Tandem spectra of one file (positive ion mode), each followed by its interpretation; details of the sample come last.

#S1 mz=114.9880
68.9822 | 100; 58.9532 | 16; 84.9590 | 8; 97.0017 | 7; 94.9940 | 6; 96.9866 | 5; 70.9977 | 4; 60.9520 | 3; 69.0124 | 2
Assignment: Reads as inorganic or metal-containing ion. RT 1354 s.

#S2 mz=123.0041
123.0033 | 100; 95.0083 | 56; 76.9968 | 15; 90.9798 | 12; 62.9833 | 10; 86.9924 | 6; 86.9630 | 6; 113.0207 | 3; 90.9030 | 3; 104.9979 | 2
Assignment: Reads as inorganic or metal-containing ion. RT 1375 s.

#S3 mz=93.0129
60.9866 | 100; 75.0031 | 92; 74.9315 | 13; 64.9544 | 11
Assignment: Neutral losses: H2O to 75.0031, CH4O to 60.9866. RT 1373 s.

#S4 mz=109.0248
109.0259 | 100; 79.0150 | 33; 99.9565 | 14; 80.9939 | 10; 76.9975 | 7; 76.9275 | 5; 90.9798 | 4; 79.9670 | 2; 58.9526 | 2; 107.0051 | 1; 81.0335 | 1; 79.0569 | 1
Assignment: Neutral losses: C2H4 to 80.9939, CH2O to 79.0150, CH4O to 76.9975. RT 1376 s.

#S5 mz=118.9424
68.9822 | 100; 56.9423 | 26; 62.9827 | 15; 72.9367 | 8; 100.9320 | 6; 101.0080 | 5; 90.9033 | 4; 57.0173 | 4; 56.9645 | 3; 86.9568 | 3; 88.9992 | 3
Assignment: Reads as inorganic or metal-containing ion. RT 1363 s.

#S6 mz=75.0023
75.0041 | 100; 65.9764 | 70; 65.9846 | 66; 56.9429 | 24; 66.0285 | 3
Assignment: Reads as inorganic or metal-containing ion. A better scan would help confirm this. RT 1357 s.

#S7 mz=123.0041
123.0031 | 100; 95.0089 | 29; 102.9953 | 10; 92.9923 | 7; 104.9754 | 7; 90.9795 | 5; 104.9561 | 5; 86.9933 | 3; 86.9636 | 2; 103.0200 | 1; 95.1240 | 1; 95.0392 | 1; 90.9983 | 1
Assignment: Neutral losses: CO to 95.0089, CH2O to 92.9923. RT 1342 s.

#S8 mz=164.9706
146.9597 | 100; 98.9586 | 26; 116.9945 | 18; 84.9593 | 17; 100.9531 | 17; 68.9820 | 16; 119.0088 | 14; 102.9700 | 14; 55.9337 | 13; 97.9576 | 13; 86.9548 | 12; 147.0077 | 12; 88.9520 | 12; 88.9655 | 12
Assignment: Reads as inorganic or metal-containing ion. RT 1358 s.

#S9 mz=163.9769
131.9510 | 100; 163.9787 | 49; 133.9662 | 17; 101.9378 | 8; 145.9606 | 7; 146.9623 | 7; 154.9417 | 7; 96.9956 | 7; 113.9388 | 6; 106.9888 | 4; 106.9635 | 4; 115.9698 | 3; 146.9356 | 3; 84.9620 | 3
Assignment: Reads as inorganic or metal-containing ion. RT 1373 s.

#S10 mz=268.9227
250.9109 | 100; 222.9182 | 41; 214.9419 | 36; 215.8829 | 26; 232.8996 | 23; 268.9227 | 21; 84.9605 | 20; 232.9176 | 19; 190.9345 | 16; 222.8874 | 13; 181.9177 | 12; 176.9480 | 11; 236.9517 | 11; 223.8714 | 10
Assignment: Reads as inorganic or metal-containing ion. RT 1372 s.

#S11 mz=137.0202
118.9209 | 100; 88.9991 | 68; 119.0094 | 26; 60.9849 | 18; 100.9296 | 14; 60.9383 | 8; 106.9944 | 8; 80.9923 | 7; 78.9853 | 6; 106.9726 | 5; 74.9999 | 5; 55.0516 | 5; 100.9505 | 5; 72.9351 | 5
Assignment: Reads as inorganic or metal-containing ion. RT 1361 s.

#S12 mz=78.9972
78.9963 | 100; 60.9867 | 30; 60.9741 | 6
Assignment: Reads as inorganic or metal-containing ion. RT 1348 s.

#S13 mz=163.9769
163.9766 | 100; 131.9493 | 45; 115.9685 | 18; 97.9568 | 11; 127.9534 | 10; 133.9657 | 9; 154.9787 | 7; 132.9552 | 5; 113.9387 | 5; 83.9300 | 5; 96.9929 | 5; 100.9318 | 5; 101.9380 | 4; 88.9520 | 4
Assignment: Reads as inorganic or metal-containing ion. RT 1342 s.

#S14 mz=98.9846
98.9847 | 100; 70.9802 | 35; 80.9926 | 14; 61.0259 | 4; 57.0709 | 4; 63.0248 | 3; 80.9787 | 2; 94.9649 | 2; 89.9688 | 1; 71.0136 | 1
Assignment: Reads as inorganic or metal-containing ion. RT 1370 s.

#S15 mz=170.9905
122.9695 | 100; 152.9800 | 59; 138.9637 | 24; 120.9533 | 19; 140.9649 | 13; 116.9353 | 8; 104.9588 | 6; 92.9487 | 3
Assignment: Reads as inorganic or metal-containing ion. RT 1378 s.

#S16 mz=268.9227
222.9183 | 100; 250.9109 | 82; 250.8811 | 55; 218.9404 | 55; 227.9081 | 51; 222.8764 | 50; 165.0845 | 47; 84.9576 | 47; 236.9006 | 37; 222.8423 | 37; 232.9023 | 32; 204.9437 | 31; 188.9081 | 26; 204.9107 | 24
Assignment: Reads as inorganic or metal-containing ion. RT 1339 s.

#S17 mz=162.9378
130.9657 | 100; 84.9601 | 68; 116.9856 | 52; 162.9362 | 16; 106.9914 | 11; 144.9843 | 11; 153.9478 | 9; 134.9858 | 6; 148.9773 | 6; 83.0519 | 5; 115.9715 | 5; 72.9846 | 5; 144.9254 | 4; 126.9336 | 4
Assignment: Reads as inorganic or metal-containing ion. RT 1356 s.

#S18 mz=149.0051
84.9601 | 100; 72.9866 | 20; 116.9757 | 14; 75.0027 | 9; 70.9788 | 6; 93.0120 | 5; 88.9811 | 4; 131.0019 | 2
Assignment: Reads as inorganic or metal-containing ion. RT 1359 s.

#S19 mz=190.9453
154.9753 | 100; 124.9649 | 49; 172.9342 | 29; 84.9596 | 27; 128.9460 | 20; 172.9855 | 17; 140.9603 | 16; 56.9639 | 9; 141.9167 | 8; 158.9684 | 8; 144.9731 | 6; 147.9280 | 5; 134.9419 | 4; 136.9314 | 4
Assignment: Reads as inorganic or metal-containing ion. RT 1377 s.

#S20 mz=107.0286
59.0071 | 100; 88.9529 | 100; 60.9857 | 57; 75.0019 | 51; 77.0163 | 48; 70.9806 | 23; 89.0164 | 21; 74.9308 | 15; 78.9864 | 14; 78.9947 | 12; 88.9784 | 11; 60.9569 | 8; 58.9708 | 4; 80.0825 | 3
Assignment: Neutral losses: CH4O to 75.0019, C2H6O to 60.9857. RT 1364 s.

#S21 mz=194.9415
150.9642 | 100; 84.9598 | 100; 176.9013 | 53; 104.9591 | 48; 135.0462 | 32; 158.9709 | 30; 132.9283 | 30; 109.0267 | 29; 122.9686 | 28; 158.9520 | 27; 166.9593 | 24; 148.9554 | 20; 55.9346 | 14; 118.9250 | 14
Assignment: Reads as inorganic or metal-containing ion. RT 1362 s.

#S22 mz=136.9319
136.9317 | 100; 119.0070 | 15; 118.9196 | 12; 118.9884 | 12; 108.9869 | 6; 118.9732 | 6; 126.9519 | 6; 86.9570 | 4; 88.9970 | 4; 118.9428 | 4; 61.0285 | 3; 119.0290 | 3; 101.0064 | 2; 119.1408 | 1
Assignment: Reads as inorganic or metal-containing ion. A better scan would help confirm this. RT 1343 s.

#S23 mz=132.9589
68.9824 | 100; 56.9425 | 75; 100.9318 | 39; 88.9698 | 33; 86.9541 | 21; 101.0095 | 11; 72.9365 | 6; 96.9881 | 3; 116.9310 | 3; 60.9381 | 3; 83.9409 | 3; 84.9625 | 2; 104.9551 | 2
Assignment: Reads as inorganic or metal-containing ion. RT 1355 s.

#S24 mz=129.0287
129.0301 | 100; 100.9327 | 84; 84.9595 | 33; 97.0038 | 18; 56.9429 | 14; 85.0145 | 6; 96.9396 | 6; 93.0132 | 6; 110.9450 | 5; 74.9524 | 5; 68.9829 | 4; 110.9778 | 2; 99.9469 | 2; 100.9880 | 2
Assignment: Reads as inorganic or metal-containing ion. RT 1337 s.

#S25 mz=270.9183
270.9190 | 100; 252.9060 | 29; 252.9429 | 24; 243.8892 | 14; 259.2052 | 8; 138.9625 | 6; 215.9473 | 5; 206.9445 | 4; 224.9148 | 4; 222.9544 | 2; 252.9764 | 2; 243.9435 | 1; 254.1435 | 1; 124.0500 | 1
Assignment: Reads as inorganic or metal-containing ion. RT 1352 s.

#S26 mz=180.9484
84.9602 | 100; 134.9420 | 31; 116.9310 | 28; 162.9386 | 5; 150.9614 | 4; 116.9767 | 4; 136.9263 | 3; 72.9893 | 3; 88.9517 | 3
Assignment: Reads as inorganic or metal-containing ion. RT 1359 s.

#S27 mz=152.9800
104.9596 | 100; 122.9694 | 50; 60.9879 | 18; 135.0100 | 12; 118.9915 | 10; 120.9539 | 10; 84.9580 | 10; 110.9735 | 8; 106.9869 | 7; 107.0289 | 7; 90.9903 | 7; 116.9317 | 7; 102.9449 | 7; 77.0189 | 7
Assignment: Reads as inorganic or metal-containing ion. RT 1337 s.

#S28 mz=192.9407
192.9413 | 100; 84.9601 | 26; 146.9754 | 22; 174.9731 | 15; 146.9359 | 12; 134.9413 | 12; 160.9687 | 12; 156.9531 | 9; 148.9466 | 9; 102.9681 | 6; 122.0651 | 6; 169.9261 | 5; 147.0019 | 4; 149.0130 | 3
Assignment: Reads as inorganic or metal-containing ion. RT 1357 s.

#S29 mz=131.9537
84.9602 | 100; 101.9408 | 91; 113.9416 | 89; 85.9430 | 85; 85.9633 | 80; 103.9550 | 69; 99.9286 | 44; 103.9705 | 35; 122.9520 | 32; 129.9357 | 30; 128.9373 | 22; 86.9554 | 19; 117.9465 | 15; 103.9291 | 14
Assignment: Reads as inorganic or metal-containing ion. RT 1343 s.

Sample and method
Source: Mus musculus
Acquired on: 6545 Q-TOF LC/MS
Study design: Bronchoalveolar lavage fluid from mice with or without induced acute respiratory distress syndrome (ARDS) was profiled by untargeted LC-MS/MS. ARDS mice received sham, LPS, or engineered extracellular vesicles (IL4 or IL10) treatments, compared with healthy controls.
This injection: health: ARDS; material: bronchoalveolar lavage fluid; treatment: ARDS, sham treatment; extract: chloroform-methanol-water (1:3:1); latitude and longitude as deposited: 40.00 N, 83.02 W
Data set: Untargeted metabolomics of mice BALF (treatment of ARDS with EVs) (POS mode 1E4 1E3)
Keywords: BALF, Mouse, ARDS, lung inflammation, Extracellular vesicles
